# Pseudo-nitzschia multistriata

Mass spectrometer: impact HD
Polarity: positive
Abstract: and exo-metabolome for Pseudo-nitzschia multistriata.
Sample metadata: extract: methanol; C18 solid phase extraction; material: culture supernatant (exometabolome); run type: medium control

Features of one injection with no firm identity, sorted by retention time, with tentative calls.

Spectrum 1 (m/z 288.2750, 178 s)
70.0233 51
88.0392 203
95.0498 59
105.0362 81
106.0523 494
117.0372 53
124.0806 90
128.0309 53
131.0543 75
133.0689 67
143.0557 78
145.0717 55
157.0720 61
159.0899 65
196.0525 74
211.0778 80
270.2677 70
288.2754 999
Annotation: Low-mass fragments fit 88.0392 C3H6NO2+.

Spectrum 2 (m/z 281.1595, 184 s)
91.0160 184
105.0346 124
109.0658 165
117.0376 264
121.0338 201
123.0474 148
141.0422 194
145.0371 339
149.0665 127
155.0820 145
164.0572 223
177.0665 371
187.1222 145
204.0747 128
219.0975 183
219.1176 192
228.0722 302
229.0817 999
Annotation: Low-mass fragments fit 155.0820 C7H11N2O2+.

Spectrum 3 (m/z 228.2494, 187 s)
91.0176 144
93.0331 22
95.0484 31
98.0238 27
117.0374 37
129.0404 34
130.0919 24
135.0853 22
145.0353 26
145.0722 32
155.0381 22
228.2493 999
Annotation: Unassigned.

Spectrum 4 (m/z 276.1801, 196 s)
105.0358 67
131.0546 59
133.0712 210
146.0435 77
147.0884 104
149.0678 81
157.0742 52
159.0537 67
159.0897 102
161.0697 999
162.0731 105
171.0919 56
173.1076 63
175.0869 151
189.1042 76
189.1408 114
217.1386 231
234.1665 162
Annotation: Not annotated.

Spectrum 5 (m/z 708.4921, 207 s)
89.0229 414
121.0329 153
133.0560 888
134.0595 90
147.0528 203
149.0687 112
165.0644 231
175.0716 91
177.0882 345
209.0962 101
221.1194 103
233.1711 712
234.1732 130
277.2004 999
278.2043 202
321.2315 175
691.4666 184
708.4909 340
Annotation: Low-mass fragments fit 89.0229 C3H5O3+.

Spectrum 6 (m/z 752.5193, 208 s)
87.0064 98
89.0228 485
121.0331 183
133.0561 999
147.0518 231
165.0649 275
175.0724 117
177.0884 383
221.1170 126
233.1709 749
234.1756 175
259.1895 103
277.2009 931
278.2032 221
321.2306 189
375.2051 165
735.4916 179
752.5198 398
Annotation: Precursor loses NH3 to 735.4916. Low-mass fragments fit 89.0228 C3H5O3+.

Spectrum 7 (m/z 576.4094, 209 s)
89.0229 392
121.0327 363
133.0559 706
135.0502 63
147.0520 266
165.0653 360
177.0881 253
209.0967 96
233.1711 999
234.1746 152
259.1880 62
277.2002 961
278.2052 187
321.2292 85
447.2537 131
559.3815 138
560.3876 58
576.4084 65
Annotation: Precursor loses NH3 to 559.3815. Low-mass fragments fit 89.0229 C3H5O3+.

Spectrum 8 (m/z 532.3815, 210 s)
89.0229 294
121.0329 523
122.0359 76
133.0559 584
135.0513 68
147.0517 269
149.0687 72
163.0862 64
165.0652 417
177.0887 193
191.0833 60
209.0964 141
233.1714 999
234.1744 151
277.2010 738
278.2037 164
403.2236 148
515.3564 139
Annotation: Low-mass fragments fit 163.0862 C9H11N2O+, 89.0229 C3H5O3+.

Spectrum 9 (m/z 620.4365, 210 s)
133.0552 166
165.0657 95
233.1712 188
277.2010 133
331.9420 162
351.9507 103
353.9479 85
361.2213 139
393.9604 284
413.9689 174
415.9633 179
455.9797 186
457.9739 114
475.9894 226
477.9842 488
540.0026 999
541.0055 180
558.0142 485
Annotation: Best ion formula, uncertain: C32H62NO10+. The call may need more than this one scan. Some main peaks are unassigned, so the spectrum may be mixed.

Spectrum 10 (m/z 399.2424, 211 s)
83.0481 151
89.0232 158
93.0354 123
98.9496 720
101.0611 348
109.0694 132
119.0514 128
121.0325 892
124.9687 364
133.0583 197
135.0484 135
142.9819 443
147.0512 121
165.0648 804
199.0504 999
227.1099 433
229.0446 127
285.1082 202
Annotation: Low-mass fragments fit 89.0232 C3H5O3+.

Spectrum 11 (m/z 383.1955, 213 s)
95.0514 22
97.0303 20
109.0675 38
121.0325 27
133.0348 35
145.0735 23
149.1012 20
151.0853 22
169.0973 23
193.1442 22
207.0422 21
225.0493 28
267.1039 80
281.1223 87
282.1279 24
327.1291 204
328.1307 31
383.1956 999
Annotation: Low-mass fragments fit 169.0973 C8H13N2O2+.

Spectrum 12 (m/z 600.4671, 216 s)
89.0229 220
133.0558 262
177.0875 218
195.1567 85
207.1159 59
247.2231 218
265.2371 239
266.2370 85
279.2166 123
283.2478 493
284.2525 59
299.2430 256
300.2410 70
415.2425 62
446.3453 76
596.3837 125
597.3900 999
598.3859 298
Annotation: Low-mass fragments fit 89.0229 C3H5O3+.

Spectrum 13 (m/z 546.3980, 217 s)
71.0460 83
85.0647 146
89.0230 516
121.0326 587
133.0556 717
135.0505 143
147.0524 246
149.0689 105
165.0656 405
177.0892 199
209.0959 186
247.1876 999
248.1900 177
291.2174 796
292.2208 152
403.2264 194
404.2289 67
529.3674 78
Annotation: Low-mass fragments fit 89.0230 C3H5O3+, 85.0647 C5H9O+.

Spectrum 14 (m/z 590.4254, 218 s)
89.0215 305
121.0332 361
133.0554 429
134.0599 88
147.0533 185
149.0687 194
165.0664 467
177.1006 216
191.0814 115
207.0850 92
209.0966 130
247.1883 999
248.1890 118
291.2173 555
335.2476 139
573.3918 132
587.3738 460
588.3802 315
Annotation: No confident match or formula.

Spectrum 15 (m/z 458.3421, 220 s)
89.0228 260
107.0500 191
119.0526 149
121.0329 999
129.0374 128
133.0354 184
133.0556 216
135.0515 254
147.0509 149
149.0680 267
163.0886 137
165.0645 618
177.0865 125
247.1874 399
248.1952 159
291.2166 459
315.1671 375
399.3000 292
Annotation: Low-mass fragments fit 89.0228 C3H5O3+.

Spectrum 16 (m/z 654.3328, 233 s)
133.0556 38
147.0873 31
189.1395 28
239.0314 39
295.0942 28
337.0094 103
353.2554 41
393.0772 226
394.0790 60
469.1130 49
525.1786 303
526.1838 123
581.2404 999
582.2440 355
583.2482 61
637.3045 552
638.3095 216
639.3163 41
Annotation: Best ion formula, uncertain: C33H54NO8P2+. The call may need more than this one scan.

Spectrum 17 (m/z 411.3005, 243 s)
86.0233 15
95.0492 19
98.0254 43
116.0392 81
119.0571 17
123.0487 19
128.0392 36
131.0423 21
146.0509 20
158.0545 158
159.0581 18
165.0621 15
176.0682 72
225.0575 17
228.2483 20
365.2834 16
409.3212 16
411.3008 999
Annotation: Low-mass fragments fit 95.0492 C6H7O+, 86.0233 C3H4NO2+.

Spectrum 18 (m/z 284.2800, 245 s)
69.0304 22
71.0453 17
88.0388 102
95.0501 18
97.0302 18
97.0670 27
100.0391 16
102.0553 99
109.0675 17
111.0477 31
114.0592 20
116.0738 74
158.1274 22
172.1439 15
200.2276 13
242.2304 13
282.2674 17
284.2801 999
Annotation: Unknown.

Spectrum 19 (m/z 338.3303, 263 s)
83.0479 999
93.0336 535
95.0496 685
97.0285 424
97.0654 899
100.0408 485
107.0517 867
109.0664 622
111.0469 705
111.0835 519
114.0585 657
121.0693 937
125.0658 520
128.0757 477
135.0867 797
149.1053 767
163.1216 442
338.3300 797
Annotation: Low-mass fragments fit 97.0285 C5H5O2+, 95.0496 C6H7O+, 93.0336 C6H5O+.

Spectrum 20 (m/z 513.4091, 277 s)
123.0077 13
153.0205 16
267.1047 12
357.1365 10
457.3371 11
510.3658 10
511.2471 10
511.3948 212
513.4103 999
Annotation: Candidate ion formulas, none certain: C37H53O+ 0.22.

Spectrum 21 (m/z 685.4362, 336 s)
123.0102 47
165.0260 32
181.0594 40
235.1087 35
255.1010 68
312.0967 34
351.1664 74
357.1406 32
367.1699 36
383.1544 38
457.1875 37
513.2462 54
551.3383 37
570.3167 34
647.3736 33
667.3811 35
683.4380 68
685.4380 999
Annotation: The ion is C42H63NaO4P+. Another ion of the same compound would help confirm this.

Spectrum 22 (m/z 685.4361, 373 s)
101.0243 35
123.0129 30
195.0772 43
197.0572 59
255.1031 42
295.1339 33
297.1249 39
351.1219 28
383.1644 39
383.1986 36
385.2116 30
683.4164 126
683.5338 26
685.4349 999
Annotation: Best ion formula, uncertain: C42H63NaO4P+. Another ion of the same compound would help confirm this.

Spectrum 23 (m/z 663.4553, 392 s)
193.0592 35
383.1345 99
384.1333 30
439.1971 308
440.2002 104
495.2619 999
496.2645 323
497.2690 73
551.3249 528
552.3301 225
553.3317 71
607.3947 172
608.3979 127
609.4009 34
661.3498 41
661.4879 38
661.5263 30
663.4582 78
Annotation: The ion is C42H64O4P+. This scan alone may not settle the call.

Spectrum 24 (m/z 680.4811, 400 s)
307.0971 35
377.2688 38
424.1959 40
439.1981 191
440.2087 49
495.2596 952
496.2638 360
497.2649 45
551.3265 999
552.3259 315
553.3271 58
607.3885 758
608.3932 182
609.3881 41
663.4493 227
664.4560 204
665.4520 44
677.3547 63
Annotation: Best ion formula, uncertain: C42H67NO4P+. Another ion of the same compound would help confirm this.

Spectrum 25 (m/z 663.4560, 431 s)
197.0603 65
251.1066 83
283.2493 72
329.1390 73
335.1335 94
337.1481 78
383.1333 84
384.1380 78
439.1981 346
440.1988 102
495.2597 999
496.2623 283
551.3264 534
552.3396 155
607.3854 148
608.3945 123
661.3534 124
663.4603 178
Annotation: The ion is C42H64O4P+. This scan alone may not settle the call. Some main peaks are unassigned, so the spectrum may be mixed.
